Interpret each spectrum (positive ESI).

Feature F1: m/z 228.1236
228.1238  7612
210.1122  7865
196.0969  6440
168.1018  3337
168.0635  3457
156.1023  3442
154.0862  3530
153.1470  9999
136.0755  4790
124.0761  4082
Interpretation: Ion C11H18NO4+, likely [M+H]+ of C11H17NO4; structure open. Estimated probability 0.83. Observed at 170 s.
Peak formulas, by exact mass: 228.1238: precursor; 210.1122: C11H16NO3+ (H2O lost); 196.0969: C10H14NO3+ (CH4O lost); 168.1018: C9H14NO2+ (C2H4O2 lost); 156.1023: C8H14NO2+ (C3H4O2 lost); 154.0862: C8H12NO2+ (C3H6O2 lost); 136.0755: C8H10NO+ (C3H8O3 lost); 124.0761: C7H10NO+

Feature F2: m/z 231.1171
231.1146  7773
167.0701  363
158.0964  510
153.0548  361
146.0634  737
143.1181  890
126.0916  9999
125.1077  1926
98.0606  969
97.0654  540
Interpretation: By mass alone: 125.1077 C7H13N2+, 98.0606 C5H8NO+, 97.0654 C6H9O+. Ranked ion formulas (unconfirmed): C10H19N2O2S+ (71% of fragment height). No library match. Observed at 170 s.

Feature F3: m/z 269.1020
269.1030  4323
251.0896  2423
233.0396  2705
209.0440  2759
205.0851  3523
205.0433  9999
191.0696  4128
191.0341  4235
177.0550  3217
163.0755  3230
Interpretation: Tentative composition C13H17O6+. May be an in-source fragment. Estimated probability 0.74. Observed at 172 s.
Peak formulas, by exact mass: 269.1030: precursor; 191.0341: C10H7O4+ (C3H10O2 lost); 177.0550: C10H9O3+ (C3H8O3 lost); 163.0755: C10H11O2+

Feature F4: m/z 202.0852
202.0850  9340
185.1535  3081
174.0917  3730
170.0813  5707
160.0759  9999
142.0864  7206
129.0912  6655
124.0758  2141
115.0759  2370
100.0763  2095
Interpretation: Precursor loses CO to 174.0917, C2H2O to 160.0759. By mass alone: 100.0763 C5H10NO+. No formula scored well. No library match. Observed at 172 s.

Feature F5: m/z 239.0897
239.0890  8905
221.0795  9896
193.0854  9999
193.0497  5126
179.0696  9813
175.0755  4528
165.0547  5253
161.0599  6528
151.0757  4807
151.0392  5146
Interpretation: Tentative composition C10H16NaO5+. A better scan would help confirm this. Estimated probability 0.76. Observed at 175 s.
Peak formulas, by exact mass: 239.0890: precursor; 221.0795: C10H14NaO4+ (H2O lost); 179.0696: C8H12NaO3+ (C2H4O2 lost); 165.0547: C9H9O3+ (CH7NaO2 lost); 161.0599: C10H9O2+ (H7NaO3 lost); 151.0757: C9H11O2+ (CH5NaO3 lost); 151.0392: C8H7O3+ (C2H9NaO2 lost)

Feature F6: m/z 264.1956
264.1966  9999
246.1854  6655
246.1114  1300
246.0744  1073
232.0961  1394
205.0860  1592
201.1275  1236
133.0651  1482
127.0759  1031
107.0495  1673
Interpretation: Ion formula C16H26NO2+; adduct and structure open. A better scan would help confirm this. Estimated probability 0.97. Observed at 175 s.
Peak formulas, by exact mass: 264.1966: precursor; 246.1854: C16H24NO+ (H2O lost); 201.1275: C14H17O+ (C2H9NO lost); 133.0651: C9H9O+; 127.0759: C7H11O2+; 107.0495: C7H7O+

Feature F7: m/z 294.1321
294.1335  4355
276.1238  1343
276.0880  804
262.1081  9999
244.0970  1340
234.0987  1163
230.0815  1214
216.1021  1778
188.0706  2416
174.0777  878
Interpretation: Ion C15H20NO5+, likely [M+H]+ of C15H19NO5; structure open. Estimated probability 0.87. Observed at 176 s.
Peak formulas, by exact mass: 294.1335: precursor; 276.1238: C15H18NO4+ (H2O lost); 262.1081: C14H16NO4+ (CH4O lost); 244.0970: C14H14NO3+ (CH6O2 lost); 230.0815: C13H12NO3+ (C2H8O2 lost); 216.1021: C13H14NO2+ (C2H6O3 lost); 188.0706: C11H10NO2+; 174.0777: C7H12NO4+

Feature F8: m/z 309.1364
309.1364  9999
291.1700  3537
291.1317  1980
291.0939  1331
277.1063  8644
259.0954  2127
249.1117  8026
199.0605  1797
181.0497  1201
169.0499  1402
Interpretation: No formula scored well. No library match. Observed at 177 s.

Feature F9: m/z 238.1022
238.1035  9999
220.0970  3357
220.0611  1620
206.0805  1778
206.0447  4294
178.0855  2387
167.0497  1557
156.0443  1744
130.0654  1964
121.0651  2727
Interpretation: By mass alone: 130.0654 C9H8N+. No formula scored well. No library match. Observed at 182 s.

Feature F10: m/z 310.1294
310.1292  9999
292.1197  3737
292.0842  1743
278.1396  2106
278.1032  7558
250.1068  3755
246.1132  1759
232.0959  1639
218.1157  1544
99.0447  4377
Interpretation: Ion C15H20NO6+, likely [M+H]+ of C15H19NO6; structure open. Estimated probability 0.82. Observed at 191 s.
Peak formulas, by exact mass: 310.1292: precursor; 292.1197: C15H18NO5+ (H2O lost); 278.1032: C14H16NO5+ (CH4O lost); 246.1132: C14H16NO3+ (CH2O2 + H2O lost); 99.0447: C5H7O2+

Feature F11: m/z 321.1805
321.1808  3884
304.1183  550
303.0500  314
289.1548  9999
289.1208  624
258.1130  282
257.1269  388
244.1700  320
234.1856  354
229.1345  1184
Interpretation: Tentative composition C17H25N2O4+. Estimated probability 0.74. Observed at 191 s.
Peak formulas, by exact mass: 321.1808: precursor; 289.1548: C16H21N2O3+ (CH4O lost); 229.1345: C14H17N2O+ (C3H8O3 lost)

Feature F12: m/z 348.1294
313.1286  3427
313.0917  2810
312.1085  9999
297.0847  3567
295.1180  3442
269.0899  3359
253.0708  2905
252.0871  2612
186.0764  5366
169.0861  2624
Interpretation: Precursor loses 2 H2O to 312.1085, C6H10O5 to 186.0764. Ranked ion formulas (unconfirmed): C14H22NO9+ (85% of fragment height). If C14H22NO9+: peaks explained: 313.0917 C14H17O8+, 312.1085 C14H18NO7+, 253.0708 C12H13O6+, 252.0871 C12H14NO5+, 186.0764 C8H12NO4+, 169.0861 C9H13O3+. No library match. Observed at 194 s.

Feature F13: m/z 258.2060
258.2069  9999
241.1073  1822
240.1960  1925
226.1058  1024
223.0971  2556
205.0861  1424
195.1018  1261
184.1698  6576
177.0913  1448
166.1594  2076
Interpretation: Ion C14H28NO3+, likely [M+H]+ of C14H27NO3; structure open. Observed at 196 s.

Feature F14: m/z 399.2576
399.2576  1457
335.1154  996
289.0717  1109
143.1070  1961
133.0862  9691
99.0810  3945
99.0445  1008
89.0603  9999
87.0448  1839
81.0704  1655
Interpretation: Tentative composition C18H39O9+. This ion alone may not settle the call. Estimated probability 0.54. Observed at 202 s.
Peak formulas, by exact mass: 399.2576: precursor; 143.1070: C8H15O2+; 133.0862: C6H13O3+; 99.0810: C6H11O+; 99.0445: C5H7O2+; 89.0603: C4H9O2+; 87.0448: C4H7O2+; 81.0704: C6H9+

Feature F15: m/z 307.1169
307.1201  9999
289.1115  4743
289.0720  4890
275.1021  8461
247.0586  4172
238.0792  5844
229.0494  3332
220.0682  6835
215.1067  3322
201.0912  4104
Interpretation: Ion formula C16H19O6+; adduct and structure open. A better scan would help confirm this. Observed at 202 s.

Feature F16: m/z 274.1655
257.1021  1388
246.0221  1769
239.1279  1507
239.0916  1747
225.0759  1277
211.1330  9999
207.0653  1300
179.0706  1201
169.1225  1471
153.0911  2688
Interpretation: Ion C13H24NO5+, likely [M+NH4]+ of C13H20O5; structure open. Estimated probability 0.88. Observed at 204 s.
Peak formulas, by exact mass: 239.1279: C13H19O4+ (H2O + NH3 lost); 211.1330: C12H19O3+ (CH5NO2 lost); 179.0706: C10H11O3+ (C3H13NO2 lost); 169.1225: C10H17O2+; 153.0911: C9H13O2+

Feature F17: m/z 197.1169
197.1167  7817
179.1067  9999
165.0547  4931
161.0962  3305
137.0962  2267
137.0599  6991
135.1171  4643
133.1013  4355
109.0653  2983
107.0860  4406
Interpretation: Precursor loses H2O to 179.1067, 2 H2O to 161.0962, C2H4O2 to 137.0962, CH2O2 + H2O to 133.1013. By mass alone: 135.1171 C10H15+, 133.1013 C10H13+, 109.0653 C7H9O+, 107.0860 C8H11+. No formula scored well. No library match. Observed at 206 s.

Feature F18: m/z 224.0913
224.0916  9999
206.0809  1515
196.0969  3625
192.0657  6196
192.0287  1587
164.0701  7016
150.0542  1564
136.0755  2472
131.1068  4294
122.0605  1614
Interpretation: Tentative composition C11H14NO4+. This ion alone may not settle the call. Observed at 207 s.

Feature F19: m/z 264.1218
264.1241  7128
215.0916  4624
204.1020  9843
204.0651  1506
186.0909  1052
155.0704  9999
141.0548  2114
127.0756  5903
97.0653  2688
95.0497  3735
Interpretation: Tentative composition C14H18NO4+. A better scan would help confirm this. Estimated probability 0.79. Observed at 220 s.
Peak formulas, by exact mass: 264.1241: precursor; 204.1020: C12H14NO2+ (C2H4O2 lost); 155.0704: C8H11O3+; 141.0548: C7H9O3+; 127.0756: C7H11O2+; 97.0653: C6H9O+; 95.0497: C6H7O+

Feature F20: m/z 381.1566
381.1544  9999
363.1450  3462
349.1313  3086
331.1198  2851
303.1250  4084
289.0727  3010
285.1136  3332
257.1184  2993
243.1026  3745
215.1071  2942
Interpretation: Likely calcium adduct ion: CaC15H32NO5Cl+. Estimated probability 0.51. Observed at 233 s.

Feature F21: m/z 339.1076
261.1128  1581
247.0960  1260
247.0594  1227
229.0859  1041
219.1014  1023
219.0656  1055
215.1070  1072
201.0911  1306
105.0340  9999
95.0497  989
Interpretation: Ion C16H19O8+, likely [M+H]+ of C16H18O8; structure open. Estimated probability 0.77. Observed at 235 s.
Peak formulas, by exact mass: 261.1128: C15H17O4+ (CH2O4 lost); 229.0859: C14H13O3+; 219.1014: C13H15O3+; 219.0656: C12H11O4+; 215.1070: C14H15O2+; 201.0911: C13H13O2+; 105.0340: C7H5O+; 95.0497: C6H7O+

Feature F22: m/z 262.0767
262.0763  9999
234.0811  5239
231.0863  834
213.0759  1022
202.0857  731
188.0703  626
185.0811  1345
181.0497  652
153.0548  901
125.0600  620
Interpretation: Likely calcium adduct ion: CaC12H16NO3+. Estimated probability 0.50. Observed at 240 s.

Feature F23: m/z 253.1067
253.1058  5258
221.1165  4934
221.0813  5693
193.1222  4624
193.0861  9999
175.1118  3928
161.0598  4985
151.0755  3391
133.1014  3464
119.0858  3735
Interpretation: Precursor loses CH4O to 221.0813, C2H4O2 to 193.0861. Ranked ion formulas (unconfirmed): C13H17O5+ (85% of fragment height). The first would be C13H16O5 as [M+H]+. If C13H17O5+: fragments: 221.0813 C12H13O4+, 193.0861 C11H13O3+, 175.1118 C12H15O+, 161.0598 C10H9O2+, 151.0755 C9H11O2+, 133.1014 C10H13+, 119.0858 C9H11+. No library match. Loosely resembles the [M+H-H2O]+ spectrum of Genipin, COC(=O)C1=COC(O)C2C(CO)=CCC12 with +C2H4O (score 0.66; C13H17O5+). Observed at 253 s.

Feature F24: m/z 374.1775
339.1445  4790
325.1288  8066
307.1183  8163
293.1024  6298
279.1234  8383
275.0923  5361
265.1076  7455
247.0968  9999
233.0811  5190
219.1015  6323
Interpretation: No formula scored well. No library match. Observed at 257 s.

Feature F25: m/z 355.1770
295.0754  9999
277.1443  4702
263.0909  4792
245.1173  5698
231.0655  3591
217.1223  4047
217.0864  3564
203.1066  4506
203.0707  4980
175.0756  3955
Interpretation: Tentative composition C18H27O7+. This ion alone may not settle the call. Estimated probability 0.61. Observed at 262 s.
Peak formulas, by exact mass: 277.1443: C16H21O4+ (C2H6O3 lost); 245.1173: C15H17O3+; 217.1223: C14H17O2+; 203.1066: C13H15O2+; 175.0756: C11H11O2+

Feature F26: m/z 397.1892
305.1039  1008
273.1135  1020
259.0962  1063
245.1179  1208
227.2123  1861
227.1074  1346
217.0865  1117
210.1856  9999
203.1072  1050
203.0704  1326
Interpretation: Likely calcium adduct ion: CaC17H31N3O5+. Estimated probability 0.59. Observed at 263 s.

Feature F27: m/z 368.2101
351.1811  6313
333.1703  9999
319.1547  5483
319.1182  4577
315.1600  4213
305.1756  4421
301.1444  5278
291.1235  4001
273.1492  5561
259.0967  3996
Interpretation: No formula scored well. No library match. Observed at 270 s.

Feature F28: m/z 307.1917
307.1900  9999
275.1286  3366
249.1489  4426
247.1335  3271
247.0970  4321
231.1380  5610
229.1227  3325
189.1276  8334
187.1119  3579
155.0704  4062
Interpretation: Ion formula C18H27O4+; adduct and structure open. A better scan would help confirm this. Estimated probability 0.92. Observed at 279 s.
Peak formulas, by exact mass: 307.1900: precursor; 249.1489: C15H21O3+ (C3H6O lost); 247.1335: C15H19O3+ (C3H8O lost); 231.1380: C15H19O2+ (C3H8O2 lost); 229.1227: C15H17O2+ (C3H10O2 lost); 189.1276: C13H17O+; 187.1119: C13H15O+; 155.0704: C8H11O3+

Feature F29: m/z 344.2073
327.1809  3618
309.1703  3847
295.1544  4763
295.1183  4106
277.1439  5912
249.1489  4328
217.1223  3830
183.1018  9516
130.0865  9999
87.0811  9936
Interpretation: Tentative composition C17H30NO6+. Estimated probability 0.87. Observed at 280 s.
Peak formulas, by exact mass: 327.1809: C17H27O6+ (NH3 lost); 309.1703: C17H25O5+ (H2O + NH3 lost); 295.1544: C16H23O5+ (CH7NO lost); 277.1439: C16H21O4+ (CH9NO2 lost); 249.1489: C15H21O3+ (C2H9NO3 lost); 217.1223: C14H17O2+; 183.1018: C10H15O3+; 87.0811: C5H11O+

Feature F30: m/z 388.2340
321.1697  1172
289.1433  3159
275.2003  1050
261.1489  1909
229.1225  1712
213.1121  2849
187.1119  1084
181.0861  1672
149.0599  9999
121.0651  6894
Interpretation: Likely calcium adduct ion: CaC16H39NO5Na+. Estimated probability 0.51. Observed at 294 s.

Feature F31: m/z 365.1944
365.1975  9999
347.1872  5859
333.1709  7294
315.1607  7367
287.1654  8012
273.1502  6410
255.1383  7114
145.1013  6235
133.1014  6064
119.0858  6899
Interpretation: Ion C20H29O6+, likely [M+H]+ of C20H28O6; structure open. Estimated probability 0.85. Observed at 296 s.
Peak formulas, by exact mass: 365.1975: precursor; 347.1872: C20H27O5+ (H2O lost); 333.1709: C19H25O5+ (CH4O lost); 315.1607: C19H23O4+ (CH6O2 lost); 287.1654: C18H23O3+ (C2H6O3 lost); 273.1502: C17H21O3+ (C3H8O3 lost); 255.1383: C17H19O2+; 145.1013: C11H13+; 133.1014: C10H13+; 119.0858: C9H11+

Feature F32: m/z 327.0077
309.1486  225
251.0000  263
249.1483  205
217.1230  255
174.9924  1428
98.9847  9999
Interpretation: Tentative composition C9H19Cl3O4P+. Observed at 309 s.

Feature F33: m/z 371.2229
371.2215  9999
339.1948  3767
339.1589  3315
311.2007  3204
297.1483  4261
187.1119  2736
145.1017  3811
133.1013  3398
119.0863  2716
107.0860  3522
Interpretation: Tentative composition C23H31O4+. Estimated probability 0.70. Observed at 326 s.
Peak formulas, by exact mass: 371.2215: precursor; 311.2007: C21H27O2+ (C2H4O2 lost); 297.1483: C19H21O3+ (C4H10O lost); 187.1119: C13H15O+; 145.1017: C11H13+; 133.1013: C10H13+; 119.0863: C9H11+; 107.0860: C8H11+

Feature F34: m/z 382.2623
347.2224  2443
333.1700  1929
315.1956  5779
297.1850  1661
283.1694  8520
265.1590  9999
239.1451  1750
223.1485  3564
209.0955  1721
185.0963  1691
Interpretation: No formula scored well. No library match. Observed at 343 s.

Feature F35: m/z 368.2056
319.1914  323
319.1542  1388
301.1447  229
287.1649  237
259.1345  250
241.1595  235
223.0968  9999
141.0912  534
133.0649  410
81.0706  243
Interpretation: Ranked ion formulas (unconfirmed): C19H30NO6+ (91% of fragment height). If C19H30NO6+: peaks explained: 319.1542 C18H23O5+, 223.0968 C12H15O4+, 141.0912 C8H13O2+, 133.0649 C9H9O+. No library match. Observed at 358 s.

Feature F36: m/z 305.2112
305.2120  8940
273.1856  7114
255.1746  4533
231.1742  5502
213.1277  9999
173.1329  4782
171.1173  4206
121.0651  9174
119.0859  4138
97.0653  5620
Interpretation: Ion C19H29O3+, likely [M+H]+ of C19H28O3; structure open. Estimated probability 0.87. Observed at 360 s.
Peak formulas, by exact mass: 305.2120: precursor; 273.1856: C18H25O2+ (CH4O lost); 255.1746: C18H23O+ (CH6O2 lost); 231.1742: C16H23O+ (C3H6O2 lost); 173.1329: C13H17+; 171.1173: C13H15+; 121.0651: C8H9O+; 119.0859: C9H11+; 97.0653: C6H9O+

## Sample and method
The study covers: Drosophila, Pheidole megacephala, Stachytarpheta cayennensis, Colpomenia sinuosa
Acquired on: Q Exactive
Run details: extract: methanol (100%); latitude and longitude as deposited: 21.64 N, 158.06 W; material: seawater dissolved organic matter; method: C18 reverse phase, positive mode, Q Exactive
Dataset: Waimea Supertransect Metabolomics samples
